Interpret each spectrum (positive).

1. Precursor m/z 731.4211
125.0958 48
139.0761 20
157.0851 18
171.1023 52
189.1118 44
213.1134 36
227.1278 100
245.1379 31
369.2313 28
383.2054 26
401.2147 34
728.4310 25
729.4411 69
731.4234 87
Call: Fragments: 401.2147 C20H33O8+, 245.1379 C12H21O5+, 227.1278 C12H19O4+, 213.1134 C11H17O4+, 189.1118 C9H17O4+, 171.1023 C9H15O3+. Best ion formula, uncertain: C37H63O14+. (p = 0.59). It comes off at 425 s.

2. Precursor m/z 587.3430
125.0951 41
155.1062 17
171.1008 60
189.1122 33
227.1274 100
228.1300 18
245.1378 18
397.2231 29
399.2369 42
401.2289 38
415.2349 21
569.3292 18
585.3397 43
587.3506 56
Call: Neutral losses: H2O to 569.3292. No confident formula. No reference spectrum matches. It comes off at 409 s.

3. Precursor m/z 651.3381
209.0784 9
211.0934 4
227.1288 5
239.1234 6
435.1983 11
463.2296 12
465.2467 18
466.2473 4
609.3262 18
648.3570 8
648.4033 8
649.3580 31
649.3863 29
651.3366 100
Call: Neutral losses: C2H2O to 609.3262. No confident formula. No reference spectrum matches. It comes off at 430 s.

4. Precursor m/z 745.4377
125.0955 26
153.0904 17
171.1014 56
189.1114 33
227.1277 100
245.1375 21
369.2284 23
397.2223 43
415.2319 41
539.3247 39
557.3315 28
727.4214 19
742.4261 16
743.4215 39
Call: Best ion formula, uncertain: C38H65O14+. (p = 0.50). It comes off at 435 s.

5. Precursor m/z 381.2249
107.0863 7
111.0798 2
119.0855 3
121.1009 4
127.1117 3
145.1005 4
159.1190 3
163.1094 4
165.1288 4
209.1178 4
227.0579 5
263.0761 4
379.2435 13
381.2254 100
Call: C19H34NaO6+; most likely C19H34O6 as [M+Na]+. No structure assigned. Class: Fatty Acyls. This ion alone may not settle the call. (p = 0.88). It comes off at 416 s.

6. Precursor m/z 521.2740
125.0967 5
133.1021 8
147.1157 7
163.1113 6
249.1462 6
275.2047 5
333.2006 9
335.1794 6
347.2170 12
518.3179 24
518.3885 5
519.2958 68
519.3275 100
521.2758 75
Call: Small ions: 133.1021 C10H13+. No confident formula. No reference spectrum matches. It comes off at 414 s.

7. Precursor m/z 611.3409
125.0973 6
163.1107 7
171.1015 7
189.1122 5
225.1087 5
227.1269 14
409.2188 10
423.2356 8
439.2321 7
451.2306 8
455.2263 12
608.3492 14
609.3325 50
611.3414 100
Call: No confident formula. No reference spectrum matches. It comes off at 417 s.

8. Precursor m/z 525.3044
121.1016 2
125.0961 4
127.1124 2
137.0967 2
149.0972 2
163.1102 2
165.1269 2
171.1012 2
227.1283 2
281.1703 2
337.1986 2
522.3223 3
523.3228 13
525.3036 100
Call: Small ions: 149.0972 C10H13O+, 137.0967 C9H13O+, 127.1124 C8H15O+. No confident formula. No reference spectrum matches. It comes off at 438 s.

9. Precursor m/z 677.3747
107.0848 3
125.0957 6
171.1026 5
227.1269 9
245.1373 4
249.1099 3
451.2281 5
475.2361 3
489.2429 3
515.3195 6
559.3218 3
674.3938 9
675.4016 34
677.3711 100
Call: Neutral losses: C6H10O5 to 515.3195. No confident formula. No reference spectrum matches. It comes off at 417 s.

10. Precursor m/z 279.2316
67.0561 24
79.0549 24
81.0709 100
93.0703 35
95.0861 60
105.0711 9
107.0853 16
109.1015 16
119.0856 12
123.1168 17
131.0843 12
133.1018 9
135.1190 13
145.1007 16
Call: Likely the lipid FA 18:3 (C18H30O2, [M+H]+). (p = 0.80). It comes off at 428 s.

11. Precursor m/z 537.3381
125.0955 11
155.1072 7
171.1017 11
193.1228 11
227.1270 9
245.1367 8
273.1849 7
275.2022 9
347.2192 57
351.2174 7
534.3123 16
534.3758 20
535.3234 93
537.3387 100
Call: Small ions: 155.1072 C9H15O2+. Tentative formulas, best first: C27H54O6PS+ 0.12; C29H49N2O5S+ 0.09. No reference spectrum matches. It comes off at 436 s.

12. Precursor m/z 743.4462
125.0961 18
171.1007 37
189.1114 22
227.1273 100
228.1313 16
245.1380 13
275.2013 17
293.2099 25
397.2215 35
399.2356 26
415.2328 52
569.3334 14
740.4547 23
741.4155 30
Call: No confident formula. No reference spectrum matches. It comes off at 422 s.

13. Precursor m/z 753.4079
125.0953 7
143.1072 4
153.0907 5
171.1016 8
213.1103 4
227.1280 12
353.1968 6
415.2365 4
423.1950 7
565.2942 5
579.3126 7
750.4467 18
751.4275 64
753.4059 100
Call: Small ions: 143.1072 C8H15O2+. No confident formula. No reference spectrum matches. It comes off at 425 s.

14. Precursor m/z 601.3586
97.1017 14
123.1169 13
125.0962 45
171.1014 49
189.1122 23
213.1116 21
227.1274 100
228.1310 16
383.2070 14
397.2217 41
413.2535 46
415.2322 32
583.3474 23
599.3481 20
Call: Neutral losses: H2O to 583.3474. Small ions: 123.1169 C9H15+, 97.1017 C7H13+. No confident formula. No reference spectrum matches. It comes off at 410 s.

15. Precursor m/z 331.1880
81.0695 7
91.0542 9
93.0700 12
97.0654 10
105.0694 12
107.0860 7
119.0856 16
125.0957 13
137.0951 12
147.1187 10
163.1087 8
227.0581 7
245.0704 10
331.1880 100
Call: Fragments: 119.0856 C9H11+, 105.0694 C8H9+. Best ion formula, uncertain: C18H28NaO4+. (p = 0.73). It comes off at 419 s.

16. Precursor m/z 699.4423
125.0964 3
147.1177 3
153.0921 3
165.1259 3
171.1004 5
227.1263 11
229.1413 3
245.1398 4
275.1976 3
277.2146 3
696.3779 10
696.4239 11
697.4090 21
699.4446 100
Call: Small ions: 153.0921 C9H13O2+, 147.1177 C11H15+. No confident formula. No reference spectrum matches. It comes off at 431 s.

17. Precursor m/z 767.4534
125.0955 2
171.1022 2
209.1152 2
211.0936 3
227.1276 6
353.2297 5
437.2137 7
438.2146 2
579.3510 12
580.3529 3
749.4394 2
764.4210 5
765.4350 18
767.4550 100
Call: Neutral losses: H2O to 749.4394. No confident formula. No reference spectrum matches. It comes off at 408 s.

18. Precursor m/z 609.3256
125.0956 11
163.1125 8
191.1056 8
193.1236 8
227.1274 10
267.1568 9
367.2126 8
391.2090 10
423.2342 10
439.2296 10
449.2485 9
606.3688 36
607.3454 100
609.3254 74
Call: Small ions: 163.1125 C11H15O+. No confident formula. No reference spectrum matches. It comes off at 430 s.

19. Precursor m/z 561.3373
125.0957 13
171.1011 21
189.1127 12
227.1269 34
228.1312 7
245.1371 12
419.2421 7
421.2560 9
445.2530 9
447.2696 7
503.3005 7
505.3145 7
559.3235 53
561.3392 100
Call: No confident formula. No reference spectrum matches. It comes off at 407 s.

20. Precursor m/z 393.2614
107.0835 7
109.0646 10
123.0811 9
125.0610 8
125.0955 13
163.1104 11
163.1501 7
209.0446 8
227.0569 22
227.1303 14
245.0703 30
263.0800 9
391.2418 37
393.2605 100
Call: Best ion formula, uncertain: C23H37O5+. A better scan would help confirm this. It comes off at 406 s.

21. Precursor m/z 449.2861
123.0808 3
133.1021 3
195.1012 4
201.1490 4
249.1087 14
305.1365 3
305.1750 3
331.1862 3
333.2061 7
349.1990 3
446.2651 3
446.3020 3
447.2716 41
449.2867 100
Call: Small ions: 133.1021 C10H13+. No confident formula. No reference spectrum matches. It comes off at 427 s.

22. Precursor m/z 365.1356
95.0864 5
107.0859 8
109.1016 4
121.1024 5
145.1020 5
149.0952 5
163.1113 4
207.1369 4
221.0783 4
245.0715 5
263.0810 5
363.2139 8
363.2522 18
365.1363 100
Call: Small ions: 145.1020 C11H13+, 107.0859 C8H11+, 95.0864 C7H11+. No confident formula. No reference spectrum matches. It comes off at 429 s.

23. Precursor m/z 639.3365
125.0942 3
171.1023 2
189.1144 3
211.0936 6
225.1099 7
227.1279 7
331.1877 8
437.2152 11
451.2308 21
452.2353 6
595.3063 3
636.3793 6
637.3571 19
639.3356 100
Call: No confident formula. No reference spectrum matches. It comes off at 420 s.

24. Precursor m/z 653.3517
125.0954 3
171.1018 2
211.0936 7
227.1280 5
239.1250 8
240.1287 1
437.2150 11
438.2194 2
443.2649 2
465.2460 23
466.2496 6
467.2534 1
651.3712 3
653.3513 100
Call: Best ion formula, uncertain: C32H54NaO12+. (p = 0.57). It comes off at 434 s.

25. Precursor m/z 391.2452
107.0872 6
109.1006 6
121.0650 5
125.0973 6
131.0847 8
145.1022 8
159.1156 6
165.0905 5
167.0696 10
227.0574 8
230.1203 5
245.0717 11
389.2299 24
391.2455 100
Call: Best ion formula, uncertain: C21H36NaO5+. A better scan would help confirm this. It comes off at 415 s.

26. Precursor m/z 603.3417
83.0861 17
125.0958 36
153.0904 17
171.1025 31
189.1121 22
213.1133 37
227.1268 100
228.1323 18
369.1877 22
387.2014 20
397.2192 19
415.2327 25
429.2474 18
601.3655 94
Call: Small ions: 83.0861 C6H11+. No confident formula. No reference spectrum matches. It comes off at 412 s.

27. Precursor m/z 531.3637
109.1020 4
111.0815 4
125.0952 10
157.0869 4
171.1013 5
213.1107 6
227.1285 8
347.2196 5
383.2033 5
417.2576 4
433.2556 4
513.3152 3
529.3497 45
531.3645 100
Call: Small ions: 111.0815 C7H11O+, 109.1020 C8H13+. Tentative formulas, best first: C27H51N2O8+ 0.24. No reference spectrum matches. It comes off at 427 s.

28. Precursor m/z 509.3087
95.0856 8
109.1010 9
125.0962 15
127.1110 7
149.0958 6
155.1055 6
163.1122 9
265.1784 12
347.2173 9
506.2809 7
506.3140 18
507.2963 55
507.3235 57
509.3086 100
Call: Best ion formula, uncertain: C26H46NaO8+. A better scan would help confirm this. It comes off at 426 s.

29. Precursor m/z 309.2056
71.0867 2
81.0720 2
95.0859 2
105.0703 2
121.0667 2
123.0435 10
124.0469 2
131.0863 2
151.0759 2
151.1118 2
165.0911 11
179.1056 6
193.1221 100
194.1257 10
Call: C18H29O4+; most likely C18H28O4 as [M+H]+. No structure assigned. (p = 0.79). It comes off at 419 s.

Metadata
Organism or sample type: Homo sapiens
Acquired on: maXis
Preparation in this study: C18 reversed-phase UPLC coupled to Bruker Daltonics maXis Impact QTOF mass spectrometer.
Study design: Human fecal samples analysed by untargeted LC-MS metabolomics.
Sample: material: feces; method: C18 reversed-phase UPLC, Bruker maXis Impact QTOF
Dataset: ONR - Human- QTOF
Accession: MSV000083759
